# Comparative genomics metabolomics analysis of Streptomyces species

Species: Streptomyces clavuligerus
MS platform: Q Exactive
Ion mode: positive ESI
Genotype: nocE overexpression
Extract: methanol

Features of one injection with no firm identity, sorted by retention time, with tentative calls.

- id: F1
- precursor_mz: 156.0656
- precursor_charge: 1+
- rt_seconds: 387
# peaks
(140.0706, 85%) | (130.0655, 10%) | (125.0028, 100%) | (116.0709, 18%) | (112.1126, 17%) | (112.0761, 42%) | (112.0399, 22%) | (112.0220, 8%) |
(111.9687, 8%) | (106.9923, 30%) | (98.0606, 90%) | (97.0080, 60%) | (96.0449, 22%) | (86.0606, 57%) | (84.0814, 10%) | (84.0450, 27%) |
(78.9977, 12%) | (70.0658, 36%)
Composition C7H10NO3+; not identified further. Estimated probability 1.00.
Peak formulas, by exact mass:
- 70.0658 C4H8N+
- 84.0450 C4H6NO+
- 84.0814 C5H10N+
- 86.0606 C4H8NO+
- 96.0449 C5H6NO+
- 98.0606 C5H8NO+
- 112.0399 C5H6NO2+
- 112.0761 C6H10NO+

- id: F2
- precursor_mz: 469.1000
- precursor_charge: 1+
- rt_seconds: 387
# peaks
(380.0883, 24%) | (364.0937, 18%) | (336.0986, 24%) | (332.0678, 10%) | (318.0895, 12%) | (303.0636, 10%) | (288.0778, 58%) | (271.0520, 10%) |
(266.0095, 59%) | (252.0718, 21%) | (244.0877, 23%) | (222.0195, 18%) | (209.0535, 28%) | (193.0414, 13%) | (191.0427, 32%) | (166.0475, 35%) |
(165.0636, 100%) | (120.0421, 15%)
Likely Cephamycin C, COC1(NC(=O)CCCC(N)C(=O)O)C(=O)N2C(C(=O)O)=C(COC(N)=O)CSC21 or a close isomer (C16H22N4O9S, [M+Na]+). Estimated probability 0.83.
Peak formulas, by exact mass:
- 120.0421 C5H7NNaO+
- 165.0636 C6H10N2NaO2+
- 166.0475 C6H9NNaO3+
- 191.0427 C7H8N2NaO3+
- 193.0414 C7H10N2NaOS+
- 209.0535 C7H10N2NaO4+
- 252.0718 C8H14NO8+
- 288.0778 C12H15N3NaO2S+
- 303.0636 C9H16N2NaO6S+
- 318.0895 C13H17N3NaO3S+
- 332.0678 C13H15N3NaO4S+
- 336.0986 C13H19N3NaO4S+
- 364.0937 C14H19N3NaO5S+
- 380.0883 C14H19N3NaO6S+
Structure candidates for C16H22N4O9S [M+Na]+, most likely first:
- Cephamycin C, COC1(NC(=O)CCCC(N)C(=O)O)C(=O)N2C(C(=O)O)=C(COC(N)=O)CSC21: 0.22
- COC1C(=O)N2C(C(=O)O)=C(COC(N)=O)C(NC(=O)CCCC(N)C(=O)O)SC12: 0.04
- not listed: 0.74

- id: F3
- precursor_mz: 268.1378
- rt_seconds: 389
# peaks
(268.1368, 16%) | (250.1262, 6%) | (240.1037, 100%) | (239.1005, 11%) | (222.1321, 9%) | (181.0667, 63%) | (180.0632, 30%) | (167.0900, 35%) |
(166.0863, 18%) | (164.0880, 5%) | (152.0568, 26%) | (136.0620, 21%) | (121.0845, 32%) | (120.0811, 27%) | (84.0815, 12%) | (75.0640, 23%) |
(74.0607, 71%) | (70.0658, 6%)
Tentative composition C13H19N2O4+. What was isolated is the M+1 isotope of that ion.

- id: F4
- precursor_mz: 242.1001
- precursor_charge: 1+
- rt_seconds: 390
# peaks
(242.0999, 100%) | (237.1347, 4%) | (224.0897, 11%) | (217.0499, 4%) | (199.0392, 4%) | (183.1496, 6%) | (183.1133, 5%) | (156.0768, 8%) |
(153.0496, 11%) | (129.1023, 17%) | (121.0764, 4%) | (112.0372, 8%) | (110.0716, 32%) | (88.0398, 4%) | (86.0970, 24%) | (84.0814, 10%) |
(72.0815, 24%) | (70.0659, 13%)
Composition C9H17NNaO5+; not identified further. Estimated probability 0.99.
Peak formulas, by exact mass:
- 70.0659 C4H8N+
- 72.0815 C4H10N+
- 84.0814 C5H10N+
- 86.0970 C5H12N+
- 88.0398 C3H6NO2+
- 112.0372 C3H7NNaO2+
- 224.0897 C9H15NNaO4+
- 242.0999 C9H17NNaO5+ precursor

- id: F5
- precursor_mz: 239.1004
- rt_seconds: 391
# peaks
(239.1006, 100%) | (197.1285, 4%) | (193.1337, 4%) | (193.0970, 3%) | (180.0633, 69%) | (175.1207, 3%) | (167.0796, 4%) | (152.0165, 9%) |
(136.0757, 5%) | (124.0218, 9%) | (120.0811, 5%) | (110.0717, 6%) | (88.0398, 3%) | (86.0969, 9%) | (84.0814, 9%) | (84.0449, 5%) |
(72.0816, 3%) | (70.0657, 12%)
Tentatively CC(CC(N)=O)N1CC(O)CC1C(=O)O or a related isomer (C9H16N2O4, [M+Na]+). Estimated probability 0.51.
Peak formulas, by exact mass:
- 70.0657 C4H8N+
- 72.0816 C4H10N+
- 84.0449 C4H6NO+
- 84.0814 C5H10N+
- 86.0969 C5H12N+
- 88.0398 C3H6NO2+
- 120.0811 C8H10N+
- 136.0757 C8H10NO+
- 167.0796 C6H12N2NaO2+
- 180.0633 C7H11NNaO3+
- 239.1006 C9H16N2NaO4+ precursor
Structure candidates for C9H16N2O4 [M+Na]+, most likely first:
- CC(CC(N)=O)N1CC(O)CC1C(=O)O: 0.40
- 2,5-Bis(acetylamino)pentanoic acid, CC(=O)NCCCC(NC(C)=O)C(=O)O: 0.04
- not listed: 0.56

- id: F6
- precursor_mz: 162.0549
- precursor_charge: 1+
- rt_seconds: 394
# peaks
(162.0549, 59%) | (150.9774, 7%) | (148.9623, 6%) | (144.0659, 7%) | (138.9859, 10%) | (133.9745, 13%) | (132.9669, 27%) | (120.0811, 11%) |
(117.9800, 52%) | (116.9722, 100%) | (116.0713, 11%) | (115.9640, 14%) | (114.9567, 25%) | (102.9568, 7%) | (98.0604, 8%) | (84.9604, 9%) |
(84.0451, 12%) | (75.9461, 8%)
Tentative composition C9H8NO2+. A better scan would help confirm this. Much of the strong signal is not assigned to this ion.

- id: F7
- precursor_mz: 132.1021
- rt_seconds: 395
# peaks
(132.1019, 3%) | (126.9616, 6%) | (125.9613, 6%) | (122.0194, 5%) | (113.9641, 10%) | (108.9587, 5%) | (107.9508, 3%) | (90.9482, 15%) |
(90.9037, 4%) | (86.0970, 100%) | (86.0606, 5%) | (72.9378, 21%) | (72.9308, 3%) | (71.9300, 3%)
Tentatively Leucine, CC(C)CC(N)C(=O)O or a related isomer (C6H13NO2, [M+H]+). Likely class: Carboxylic acids and derivatives. Estimated probability 0.67.
Peak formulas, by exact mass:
- 86.0606 C4H8NO+
- 86.0970 C5H12N+
- 132.1019 C6H14NO2+ precursor
Structure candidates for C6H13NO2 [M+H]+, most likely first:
- Leucine, CC(C)CC(N)C(=O)O: 0.67
- Isoleucine, CCC(C)C(N)C(=O)O: 0.06
- not listed: 0.27

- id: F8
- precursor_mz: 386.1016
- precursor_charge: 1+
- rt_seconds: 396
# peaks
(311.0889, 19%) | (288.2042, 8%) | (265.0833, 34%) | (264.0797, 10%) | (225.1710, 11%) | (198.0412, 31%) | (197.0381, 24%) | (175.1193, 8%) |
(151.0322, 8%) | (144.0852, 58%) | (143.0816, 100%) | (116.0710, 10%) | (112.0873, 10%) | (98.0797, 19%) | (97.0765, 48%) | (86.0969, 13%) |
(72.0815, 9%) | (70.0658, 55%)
Small ions: 143.0816 C6H11N2O2+, 116.0710 C5H10NO2+, 112.0873 C5H10N3+, 97.0765 C5H9N2+, 86.0969 C5H12N+, 72.0815 C4H10N+, 70.0658 C4H8N+. Often a marker: 70.0658 (proline immonium); isomers are possible. No formula scored well. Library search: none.

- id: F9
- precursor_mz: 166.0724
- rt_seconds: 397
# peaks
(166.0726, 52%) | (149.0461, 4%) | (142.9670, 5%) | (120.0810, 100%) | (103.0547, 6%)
Tentative composition C6H8N5O+. Much of the strong signal is not assigned to this ion.

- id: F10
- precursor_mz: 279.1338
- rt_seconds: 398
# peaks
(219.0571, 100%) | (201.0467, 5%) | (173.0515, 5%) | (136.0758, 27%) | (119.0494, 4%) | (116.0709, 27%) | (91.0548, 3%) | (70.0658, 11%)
Tentative composition C14H19N2O4+.

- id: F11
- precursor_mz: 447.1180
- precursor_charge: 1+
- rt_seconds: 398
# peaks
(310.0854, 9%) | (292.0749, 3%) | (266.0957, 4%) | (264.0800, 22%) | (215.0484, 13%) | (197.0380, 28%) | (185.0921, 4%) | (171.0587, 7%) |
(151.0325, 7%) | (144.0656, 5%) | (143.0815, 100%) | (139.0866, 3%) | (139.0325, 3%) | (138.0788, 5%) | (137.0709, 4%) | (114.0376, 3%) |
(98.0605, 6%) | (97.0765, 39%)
Tentatively Cephamycin C, COC1(NC(=O)CCCC(N)C(=O)O)C(=O)N2C(C(=O)O)=C(COC(N)=O)CSC21 (C16H22N4O9S, [M+H]+). Estimated probability 0.69.
Peak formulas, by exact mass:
- 97.0765 C5H9N2+
- 98.0605 C5H8NO+
- 137.0709 C7H9N2O+
- 143.0815 C6H11N2O2+
- 144.0656 C6H10NO3+
- 151.0325 C7H7N2S+
- 171.0587 C7H11N2OS+
- 185.0921 C8H13N2O3+
- 197.0380 C8H9N2O2S+
- 215.0484 C8H11N2O3S+
- 264.0800 C12H14N3O2S+
- 266.0957 C12H16N3O2S+
- 310.0854 C13H16N3O4S+
Structure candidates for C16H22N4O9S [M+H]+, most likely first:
- Cephamycin C, COC1(NC(=O)CCCC(N)C(=O)O)C(=O)N2C(C(=O)O)=C(COC(N)=O)CSC21: 0.69
- not listed: 0.31

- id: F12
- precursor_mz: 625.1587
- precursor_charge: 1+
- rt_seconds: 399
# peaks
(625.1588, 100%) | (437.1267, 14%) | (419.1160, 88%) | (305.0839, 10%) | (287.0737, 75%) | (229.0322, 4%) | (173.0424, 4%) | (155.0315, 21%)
Ion C22H34NaO19+, likely [M+Na]+ of C22H34O19; structure open. Likely class: Organooxygen compounds. Estimated probability 0.82.
Peak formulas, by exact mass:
- 155.0315 C5H8NaO4+
- 173.0424 C5H10NaO5+
- 229.0322 C7H10NaO7+
- 287.0737 C10H16NaO8+
- 305.0839 C10H18NaO9+
- 419.1160 C15H24NaO12+
- 437.1267 C15H26NaO13+
- 625.1588 C22H34NaO19+ precursor
Structure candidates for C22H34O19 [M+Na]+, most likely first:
- Ribocitrin, O=C(O)CCC(CC(=O)O)(OC1OC(CO)C(OC2OC(CO)C(O)C2OC2OC(CO)C(O)C2O)C1O)C(=O)O: 0.46
- O=C(O)CCC(CC(=O)O)(OC1OC(CO)C(OC2OC(CO)C(O)C2O)C1OC1OC(CO)C(O)C1O)C(=O)O: 0.18
- not listed: 0.36

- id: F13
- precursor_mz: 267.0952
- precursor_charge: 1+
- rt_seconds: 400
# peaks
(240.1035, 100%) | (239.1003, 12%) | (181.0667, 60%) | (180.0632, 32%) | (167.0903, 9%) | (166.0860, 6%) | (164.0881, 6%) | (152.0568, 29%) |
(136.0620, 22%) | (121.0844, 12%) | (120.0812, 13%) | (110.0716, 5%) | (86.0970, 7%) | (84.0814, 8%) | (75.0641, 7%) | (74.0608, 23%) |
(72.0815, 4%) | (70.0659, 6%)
Composition C10H16N2NaO5+; not identified further. Another ion of the same compound would help confirm this. Much of the strong signal is not assigned to this ion.

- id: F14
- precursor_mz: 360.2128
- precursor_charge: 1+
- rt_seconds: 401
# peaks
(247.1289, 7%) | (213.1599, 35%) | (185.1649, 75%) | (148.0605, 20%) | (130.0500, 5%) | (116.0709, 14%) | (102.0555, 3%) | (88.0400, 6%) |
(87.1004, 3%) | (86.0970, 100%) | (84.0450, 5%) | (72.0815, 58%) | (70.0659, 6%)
Tentatively Ile-Val-Glu, CCC(C)C(N)C(=O)NC(C(=O)NC(CCC(=O)O)C(=O)O)C(C)C or a related isomer (C16H29N3O6, [M+H]+). Estimated probability 0.52.
Peak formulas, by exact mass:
- 70.0659 C4H8N+
- 72.0815 C4H10N+
- 84.0450 C4H6NO+
- 86.0970 C5H12N+
- 88.0400 C3H6NO2+
- 116.0709 C5H10NO2+
- 130.0500 C5H8NO3+
- 148.0605 C5H10NO4+
- 185.1649 C10H21N2O+
- 213.1599 C11H21N2O2+
- 247.1289 C10H19N2O5+
Structure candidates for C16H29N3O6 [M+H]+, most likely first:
- Ile-Val-Glu, CCC(C)C(N)C(=O)NC(C(=O)NC(CCC(=O)O)C(=O)O)C(C)C: 0.29
- Leu-Val-Glu, CC(C)CC(N)C(=O)NC(C(=O)NC(CCC(=O)O)C(=O)O)C(C)C: 0.06
- Val-Ile-Glu, CCC(C)C(NC(=O)C(N)C(C)C)C(=O)NC(CCC(=O)O)C(=O)O: 0.04
- not listed: 0.61

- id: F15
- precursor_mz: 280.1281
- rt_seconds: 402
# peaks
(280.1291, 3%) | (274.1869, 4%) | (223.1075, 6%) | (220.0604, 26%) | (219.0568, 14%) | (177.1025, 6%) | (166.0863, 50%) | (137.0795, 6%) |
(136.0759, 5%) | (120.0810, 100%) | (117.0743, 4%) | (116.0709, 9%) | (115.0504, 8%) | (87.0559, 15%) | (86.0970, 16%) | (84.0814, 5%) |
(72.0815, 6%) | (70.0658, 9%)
Likely Gly-Gly-Phe, NCC(=O)NCC(=O)NC(Cc1ccccc1)C(=O)O or a close isomer (C13H17N3O4, [M+H]+). Estimated probability 0.71.
Peak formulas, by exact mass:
- 70.0658 C4H8N+
- 72.0815 C4H10N+
- 84.0814 C5H10N+
- 86.0970 C5H12N+
- 87.0559 C3H7N2O+
- 115.0504 C4H7N2O2+
- 116.0709 C5H10NO2+
- 120.0810 C8H10N+
- 136.0759 C8H10NO+
- 166.0863 C9H12NO2+
- 177.1025 C10H13N2O+
- 220.0604 C11H10NO4+
- 223.1075 C11H15N2O3+
- 280.1291 C13H18N3O4+ precursor
Structure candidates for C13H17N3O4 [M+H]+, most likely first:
- Gly-Gly-Phe, NCC(=O)NCC(=O)NC(Cc1ccccc1)C(=O)O: 0.71
- not listed: 0.29

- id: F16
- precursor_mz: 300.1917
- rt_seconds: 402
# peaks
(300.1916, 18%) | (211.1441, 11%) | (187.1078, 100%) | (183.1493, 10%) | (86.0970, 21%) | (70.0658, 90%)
Ion C14H26N3O4+, likely [M+H]+ of C14H25N3O4; structure open. Estimated probability 1.00.
Peak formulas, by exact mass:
- 70.0658 C4H8N+
- 86.0970 C5H12N+
- 183.1493 C10H19N2O+
- 187.1078 C8H15N2O3+
- 211.1441 C11H19N2O2+
- 300.1916 C14H26N3O4+ precursor
Structure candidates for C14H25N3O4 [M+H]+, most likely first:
- Ile-Pro-Ala, CCC(C)C(N)C(=O)N1CCCC1C(=O)NC(C)C(=O)O: 0.16
- Leu-Pro-Ala, CC(C)CC(N)C(=O)N1CCCC1C(=O)NC(C)C(=O)O: 0.11
- not listed: 0.73

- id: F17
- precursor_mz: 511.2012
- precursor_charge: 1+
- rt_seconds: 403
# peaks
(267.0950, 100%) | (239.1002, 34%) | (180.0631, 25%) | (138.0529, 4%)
Tentative composition C20H32N4NaO10+. Estimated probability 0.56.
Peak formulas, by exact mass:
- 180.0631 C7H11NNaO3+
- 239.1002 C9H16N2NaO4+

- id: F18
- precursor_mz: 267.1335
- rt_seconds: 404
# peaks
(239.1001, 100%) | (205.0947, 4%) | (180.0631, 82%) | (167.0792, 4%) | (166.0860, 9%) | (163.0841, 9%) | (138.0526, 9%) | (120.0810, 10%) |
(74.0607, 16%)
Composition C13H19N2O4+; not identified further. Much of the strong signal is not assigned to this ion.

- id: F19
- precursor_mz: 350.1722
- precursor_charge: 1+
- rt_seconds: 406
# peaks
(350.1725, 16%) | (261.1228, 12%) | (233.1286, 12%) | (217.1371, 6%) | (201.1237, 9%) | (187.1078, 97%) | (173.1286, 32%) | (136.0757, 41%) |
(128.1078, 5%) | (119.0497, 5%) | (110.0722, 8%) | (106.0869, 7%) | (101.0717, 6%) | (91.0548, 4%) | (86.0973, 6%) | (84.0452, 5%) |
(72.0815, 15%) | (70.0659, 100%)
Tentatively Tyr-Pro-Ala, CC(NC(=O)C1CCCN1C(=O)C(N)Cc1ccc(O)cc1)C(=O)O or a related isomer (C17H23N3O5, [M+H]+). Estimated probability 0.62.
Peak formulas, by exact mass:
- 70.0659 C4H8N+
- 72.0815 C4H10N+
- 84.0452 C4H6NO+
- 86.0973 C5H12N+
- 91.0548 C7H7+
- 101.0717 C4H9N2O+
- 106.0869 C4H12NO2+
- 110.0722 C5H8N3+
- 119.0497 C8H7O+
- 128.1078 C7H14NO+
- 136.0757 C8H10NO+
- 173.1286 C8H17N2O2+
- 187.1078 C8H15N2O3+
- 201.1237 C9H17N2O3+
- 233.1286 C13H17N2O2+
- 350.1725 C17H24N3O5+ precursor
Structure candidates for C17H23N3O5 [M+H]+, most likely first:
- Tyr-Pro-Ala, CC(NC(=O)C1CCCN1C(=O)C(N)Cc1ccc(O)cc1)C(=O)O: 0.62
- not listed: 0.38

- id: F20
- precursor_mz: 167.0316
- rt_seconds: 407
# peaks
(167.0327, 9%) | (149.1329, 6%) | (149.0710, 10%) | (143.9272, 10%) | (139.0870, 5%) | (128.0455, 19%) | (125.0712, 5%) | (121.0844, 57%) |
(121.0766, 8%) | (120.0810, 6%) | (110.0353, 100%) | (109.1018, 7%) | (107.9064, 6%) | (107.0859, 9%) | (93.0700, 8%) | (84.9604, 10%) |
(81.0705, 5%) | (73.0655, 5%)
Tentative composition C6H8NaO4+. Another ion of the same compound would help confirm this.

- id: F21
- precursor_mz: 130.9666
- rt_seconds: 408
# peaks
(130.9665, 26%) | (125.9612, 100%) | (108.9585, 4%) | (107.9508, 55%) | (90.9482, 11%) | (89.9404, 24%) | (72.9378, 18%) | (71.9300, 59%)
Reads as inorganic or metal-containing ion. Estimated probability 0.80.

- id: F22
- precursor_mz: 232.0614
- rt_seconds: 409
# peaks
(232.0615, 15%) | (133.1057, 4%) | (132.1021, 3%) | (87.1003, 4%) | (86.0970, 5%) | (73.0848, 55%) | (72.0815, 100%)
Likely 3[N-Morpholino]propane sulfonic acid, O=S(=O)(O)CCCN1CCOCC1 (C7H15NO4S, [M+Na]+). A better scan would help confirm this. Estimated probability 0.81.
Peak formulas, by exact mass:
- 72.0815 C4H10N+
- 86.0970 C5H12N+
- 232.0615 C7H15NNaO4S+ precursor
Structure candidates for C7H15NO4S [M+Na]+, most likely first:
- 3[N-Morpholino]propane sulfonic acid, O=S(=O)(O)CCCN1CCOCC1: 0.81
- not listed: 0.19

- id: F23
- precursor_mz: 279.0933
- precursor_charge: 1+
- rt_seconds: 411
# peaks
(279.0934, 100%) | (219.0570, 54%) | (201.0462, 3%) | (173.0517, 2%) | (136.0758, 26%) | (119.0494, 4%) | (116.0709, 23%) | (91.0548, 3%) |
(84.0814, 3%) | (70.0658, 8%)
Small ions: 136.0758 C8H10NO+, 70.0658 C4H8N+. Often a marker: 136.0758 (tyrosine immonium), 70.0658 (proline immonium); isomers are possible. No formula scored well. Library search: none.

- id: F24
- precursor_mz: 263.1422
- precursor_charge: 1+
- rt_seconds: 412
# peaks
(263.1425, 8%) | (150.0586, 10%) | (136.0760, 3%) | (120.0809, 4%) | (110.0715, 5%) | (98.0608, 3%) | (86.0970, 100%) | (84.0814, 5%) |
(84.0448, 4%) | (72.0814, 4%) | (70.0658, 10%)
Likely Leu-met, CSCCC(NC(=O)C(N)CC(C)C)C(=O)O or a close isomer (C11H22N2O3S, [M+H]+). A better scan would help confirm this. Estimated probability 0.71.
Peak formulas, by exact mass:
- 70.0658 C4H8N+
- 72.0814 C4H10N+
- 84.0448 C4H6NO+
- 84.0814 C5H10N+
- 86.0970 C5H12N+
- 150.0586 C5H12NO2S+
- 263.1425 C11H23N2O3S+ precursor
Structure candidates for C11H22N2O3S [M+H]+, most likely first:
- Leu-met, CSCCC(NC(=O)C(N)CC(C)C)C(=O)O: 0.35
- H-Ile-Met-OH, CCC(C)C(N)C(=O)NC(CCSC)C(=O)O: 0.06
- not listed: 0.59

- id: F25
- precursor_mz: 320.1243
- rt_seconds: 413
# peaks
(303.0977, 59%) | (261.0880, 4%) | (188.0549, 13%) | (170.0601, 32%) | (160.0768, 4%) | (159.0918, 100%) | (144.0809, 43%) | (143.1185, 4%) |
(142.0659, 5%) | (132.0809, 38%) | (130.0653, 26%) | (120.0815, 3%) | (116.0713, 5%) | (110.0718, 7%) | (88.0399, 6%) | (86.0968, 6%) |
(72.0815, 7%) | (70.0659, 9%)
Likely Tryptophyl-Aspartate, NC(Cc1c[nH]c2ccccc12)C(=O)NC(CC(=O)O)C(=O)O or a close isomer (C15H17N3O5, [M+H]+). Estimated probability 0.70.
Peak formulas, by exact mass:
- 70.0659 C4H8N+
- 72.0815 C4H10N+
- 86.0968 C5H12N+
- 88.0399 C3H6NO2+
- 110.0718 C5H8N3+
- 116.0713 C5H10NO2+
- 130.0653 C9H8N+
- 132.0809 C9H10N+
- 142.0659 C10H8N+
- 144.0809 C10H10N+
- 159.0918 C10H11N2+
- 160.0768 C10H10NO+
- 170.0601 C11H8NO+
- 188.0549 C7H10NO5+
- 261.0880 C13H13N2O4+
- 303.0977 C15H15N2O5+
Structure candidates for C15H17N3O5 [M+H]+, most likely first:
- Tryptophyl-Aspartate, NC(Cc1c[nH]c2ccccc12)C(=O)NC(CC(=O)O)C(=O)O: 0.70
- not listed: 0.30
